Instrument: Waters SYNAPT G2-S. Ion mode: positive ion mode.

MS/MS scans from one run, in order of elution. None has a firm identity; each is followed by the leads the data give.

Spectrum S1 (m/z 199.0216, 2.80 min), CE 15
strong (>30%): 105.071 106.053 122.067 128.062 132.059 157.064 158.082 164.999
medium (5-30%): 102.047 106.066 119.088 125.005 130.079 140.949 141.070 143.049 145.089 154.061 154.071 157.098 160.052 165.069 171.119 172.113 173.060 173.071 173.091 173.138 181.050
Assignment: Unassigned.

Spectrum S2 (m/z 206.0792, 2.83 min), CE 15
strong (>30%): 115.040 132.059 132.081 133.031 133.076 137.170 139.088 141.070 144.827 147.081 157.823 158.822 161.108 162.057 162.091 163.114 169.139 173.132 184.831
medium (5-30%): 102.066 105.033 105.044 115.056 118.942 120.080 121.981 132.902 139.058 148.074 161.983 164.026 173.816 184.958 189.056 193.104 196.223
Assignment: Losses from the precursor: C3H2O3 to 120.080. Fragments with one fitting formula: 139.088 C7H11N2O+.

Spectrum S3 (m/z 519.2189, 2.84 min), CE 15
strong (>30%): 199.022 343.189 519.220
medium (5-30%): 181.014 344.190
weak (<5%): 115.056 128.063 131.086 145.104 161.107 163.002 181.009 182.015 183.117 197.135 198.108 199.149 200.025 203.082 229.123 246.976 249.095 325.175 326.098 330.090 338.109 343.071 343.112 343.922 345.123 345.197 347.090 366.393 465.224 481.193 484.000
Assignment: Ion C25H36NaO10+, likely [M+Na]+ of C25H36O10; structure open. Estimated probability 0.88.
Assigned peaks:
- 181.009: C6H6NaO5+
- 181.014: C8H5O5+
- 199.022: C6H8NaO6+
- 343.189: C19H28NaO4+
- 519.220: precursor

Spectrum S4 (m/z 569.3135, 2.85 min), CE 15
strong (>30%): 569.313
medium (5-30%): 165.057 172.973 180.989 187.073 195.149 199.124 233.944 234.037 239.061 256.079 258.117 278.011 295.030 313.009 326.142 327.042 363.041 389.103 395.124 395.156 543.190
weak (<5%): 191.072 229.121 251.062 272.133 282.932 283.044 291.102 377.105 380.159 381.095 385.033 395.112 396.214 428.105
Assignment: Best ion formula, uncertain: C24H50NaO13+. Another ion of the same compound would help confirm this.

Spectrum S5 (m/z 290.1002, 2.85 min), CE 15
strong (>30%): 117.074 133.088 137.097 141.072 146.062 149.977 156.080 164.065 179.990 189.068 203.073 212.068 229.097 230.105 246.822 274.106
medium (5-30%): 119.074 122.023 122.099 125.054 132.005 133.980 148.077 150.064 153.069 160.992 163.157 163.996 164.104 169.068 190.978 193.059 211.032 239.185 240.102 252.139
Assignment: Best ion formula, uncertain: C13H17NNaO5+. Another ion of the same compound would help confirm this. Much of the strong signal is not assigned to this ion.

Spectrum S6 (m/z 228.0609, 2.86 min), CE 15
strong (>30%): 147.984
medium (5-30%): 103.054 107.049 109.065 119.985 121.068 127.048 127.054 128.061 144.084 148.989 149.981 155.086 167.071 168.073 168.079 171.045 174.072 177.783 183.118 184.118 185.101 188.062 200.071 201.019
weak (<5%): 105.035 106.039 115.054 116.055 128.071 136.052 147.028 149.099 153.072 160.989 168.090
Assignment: Fragments with one fitting formula: 155.086 C12H11+.

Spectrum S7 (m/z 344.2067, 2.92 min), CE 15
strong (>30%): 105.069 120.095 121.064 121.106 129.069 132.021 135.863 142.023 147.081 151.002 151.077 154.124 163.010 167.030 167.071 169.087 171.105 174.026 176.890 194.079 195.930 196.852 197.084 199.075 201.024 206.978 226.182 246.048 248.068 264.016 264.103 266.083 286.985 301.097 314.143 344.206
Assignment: Composition C17H30NO6+; not identified further. This scan alone may not settle the call. Much of the strong signal is not assigned to this ion.

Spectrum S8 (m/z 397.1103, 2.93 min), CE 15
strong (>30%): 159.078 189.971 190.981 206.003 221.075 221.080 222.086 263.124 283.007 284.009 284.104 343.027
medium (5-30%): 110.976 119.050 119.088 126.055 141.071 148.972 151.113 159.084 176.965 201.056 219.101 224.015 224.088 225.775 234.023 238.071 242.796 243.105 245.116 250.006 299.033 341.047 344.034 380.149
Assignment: Losses from the precursor: C4H8 to 341.047, C6H8O6 to 221.080. Fragments with one fitting formula: 141.071 C11H9+.

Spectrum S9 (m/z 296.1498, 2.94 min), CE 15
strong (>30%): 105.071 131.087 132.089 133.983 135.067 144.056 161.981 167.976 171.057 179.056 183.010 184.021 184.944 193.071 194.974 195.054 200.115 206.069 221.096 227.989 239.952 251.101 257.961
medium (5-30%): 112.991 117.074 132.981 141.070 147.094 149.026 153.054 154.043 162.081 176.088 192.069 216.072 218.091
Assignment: Fragments with one fitting formula: 141.070 C11H9+, 105.071 C8H9+. The spectrum may be mixed.

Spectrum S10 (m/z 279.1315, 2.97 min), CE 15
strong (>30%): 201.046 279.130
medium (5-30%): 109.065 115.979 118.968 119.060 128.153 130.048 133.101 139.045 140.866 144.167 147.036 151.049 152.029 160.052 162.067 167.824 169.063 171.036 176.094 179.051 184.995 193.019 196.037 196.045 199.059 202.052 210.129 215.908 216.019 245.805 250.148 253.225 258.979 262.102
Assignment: Best ion formula, uncertain: C12H20N2NaO4+. This scan alone may not settle the call.

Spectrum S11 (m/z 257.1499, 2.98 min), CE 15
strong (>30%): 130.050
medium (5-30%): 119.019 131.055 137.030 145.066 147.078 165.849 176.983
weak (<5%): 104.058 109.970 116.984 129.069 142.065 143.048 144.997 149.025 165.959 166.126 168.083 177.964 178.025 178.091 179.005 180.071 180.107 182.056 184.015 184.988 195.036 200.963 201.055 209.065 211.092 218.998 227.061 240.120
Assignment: Ion C12H21N2O4+, likely [M+H]+ of C12H20N2O4; structure open. Class: Carboxylic acids and derivatives. Estimated probability 0.80.
Assigned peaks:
- 129.069: C10H9+
- 130.050: C5H8NO3+
- 145.066: C10H9O+
- 147.078: C5H11N2O3+

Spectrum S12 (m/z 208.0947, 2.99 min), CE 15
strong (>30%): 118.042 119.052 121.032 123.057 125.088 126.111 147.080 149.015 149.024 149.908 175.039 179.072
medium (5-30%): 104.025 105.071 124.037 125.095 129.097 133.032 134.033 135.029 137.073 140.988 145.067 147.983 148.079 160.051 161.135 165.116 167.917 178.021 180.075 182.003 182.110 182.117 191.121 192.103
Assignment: Best ion formula, uncertain: C11H14NO3+. The call may need more than this one scan. Much of the strong signal is not assigned to this ion.

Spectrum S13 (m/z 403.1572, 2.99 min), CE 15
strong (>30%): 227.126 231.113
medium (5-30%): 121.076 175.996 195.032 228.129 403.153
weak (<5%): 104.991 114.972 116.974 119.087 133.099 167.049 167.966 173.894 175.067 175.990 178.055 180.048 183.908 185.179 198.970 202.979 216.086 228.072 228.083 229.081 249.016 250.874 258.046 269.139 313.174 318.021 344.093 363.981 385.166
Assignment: Composition C16H28NaO10+; not identified further. This scan alone may not settle the call. Estimated probability 0.93.
Assigned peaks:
- 227.126: C10H20NaO4+

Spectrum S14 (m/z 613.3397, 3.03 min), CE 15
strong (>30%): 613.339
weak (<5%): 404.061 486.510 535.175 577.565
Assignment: Composition C26H54NaO14+; not identified further. Another ion of the same compound would help confirm this.

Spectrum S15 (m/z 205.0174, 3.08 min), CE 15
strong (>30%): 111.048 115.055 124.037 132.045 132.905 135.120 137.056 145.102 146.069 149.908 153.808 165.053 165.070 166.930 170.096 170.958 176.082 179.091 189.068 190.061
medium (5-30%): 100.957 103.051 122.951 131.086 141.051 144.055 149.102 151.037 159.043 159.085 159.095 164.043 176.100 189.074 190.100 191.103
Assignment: Unknown.

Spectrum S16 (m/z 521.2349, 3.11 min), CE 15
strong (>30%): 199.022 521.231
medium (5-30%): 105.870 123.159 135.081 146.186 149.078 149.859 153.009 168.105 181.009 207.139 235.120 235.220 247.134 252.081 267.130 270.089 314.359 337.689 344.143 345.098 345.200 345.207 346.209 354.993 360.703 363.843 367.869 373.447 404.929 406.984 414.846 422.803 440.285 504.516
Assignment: Best ion formula, uncertain: C25H38NaO10+. Estimated probability 0.50.
Assigned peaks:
- 135.081: C9H11O+
- 199.022: C6H8NaO6+
- 207.139: C13H19O2+
- 235.120: C10H19O6+
- 247.134: C15H19O3+
- 345.207: C21H29O4+
- 521.231: precursor
